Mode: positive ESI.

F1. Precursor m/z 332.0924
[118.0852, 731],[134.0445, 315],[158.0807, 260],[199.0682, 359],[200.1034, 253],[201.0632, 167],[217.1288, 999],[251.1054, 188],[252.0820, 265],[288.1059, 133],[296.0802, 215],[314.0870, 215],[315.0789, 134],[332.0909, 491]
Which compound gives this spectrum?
Small ions: 118.0852 C5H12NO2+. Eluted at 1.8 min.

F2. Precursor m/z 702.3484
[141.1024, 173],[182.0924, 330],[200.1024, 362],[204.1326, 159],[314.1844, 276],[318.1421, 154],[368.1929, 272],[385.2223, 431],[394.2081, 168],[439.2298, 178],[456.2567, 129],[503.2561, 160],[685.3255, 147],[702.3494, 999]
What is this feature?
Neutral losses: NH3 to 685.3255. Candidate ion formulas, none certain: C32H52N3O14+ (100% of fragment height); C43H48N3O6+ (100% of fragment height). Eluted at 2.2 min.

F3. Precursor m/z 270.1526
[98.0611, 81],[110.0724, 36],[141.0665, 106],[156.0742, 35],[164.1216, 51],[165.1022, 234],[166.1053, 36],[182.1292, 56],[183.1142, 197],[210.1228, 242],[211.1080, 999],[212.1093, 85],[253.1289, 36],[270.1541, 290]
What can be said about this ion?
C11H20N5O3+; most likely C11H19N5O3 as [M+H]+. No structure assigned. Eluted at 1.8 min.

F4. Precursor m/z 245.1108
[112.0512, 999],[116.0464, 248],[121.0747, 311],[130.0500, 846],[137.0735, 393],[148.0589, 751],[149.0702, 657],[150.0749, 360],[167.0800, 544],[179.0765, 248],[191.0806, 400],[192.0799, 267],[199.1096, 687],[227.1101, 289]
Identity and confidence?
Neutral losses: 3 H2O to 191.0806. Eluted at 1.7 min.

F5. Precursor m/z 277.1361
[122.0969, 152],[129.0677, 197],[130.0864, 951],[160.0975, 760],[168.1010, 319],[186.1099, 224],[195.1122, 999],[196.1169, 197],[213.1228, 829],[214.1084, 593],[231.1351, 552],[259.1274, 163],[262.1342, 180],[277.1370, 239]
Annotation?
Neutral losses: H2O to 259.1274. Eluted at 1.5 min.

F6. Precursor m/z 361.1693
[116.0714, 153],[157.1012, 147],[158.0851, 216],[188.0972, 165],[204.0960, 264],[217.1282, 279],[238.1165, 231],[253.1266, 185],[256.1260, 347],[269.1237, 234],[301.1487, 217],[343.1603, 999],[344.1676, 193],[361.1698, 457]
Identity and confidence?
Neutral losses: H2O to 343.1603, C2H4O2 to 301.1487. Small ions: 116.0714 C5H10NO2+. Eluted at 2.3 min.

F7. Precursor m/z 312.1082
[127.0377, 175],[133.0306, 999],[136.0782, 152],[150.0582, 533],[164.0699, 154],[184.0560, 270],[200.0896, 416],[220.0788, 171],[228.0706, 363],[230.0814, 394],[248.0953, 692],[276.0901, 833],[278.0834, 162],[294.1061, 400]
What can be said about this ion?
Neutral losses: C6H8O6 to 136.0782. Eluted at 2.8 min.

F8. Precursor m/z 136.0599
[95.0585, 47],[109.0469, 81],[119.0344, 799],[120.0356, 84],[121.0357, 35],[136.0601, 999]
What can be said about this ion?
Neutral losses: NH3 to 119.0344. Candidate ion formulas, none certain: C4H10NO4+ (58% of fragment height). Eluted at 2.0 min.

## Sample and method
Species named by the depositors: Colostethus panamansis
Instrument: maXis
Extract: ethyl acetate
Setting: ventral skin
Medium: R2A broth
Project: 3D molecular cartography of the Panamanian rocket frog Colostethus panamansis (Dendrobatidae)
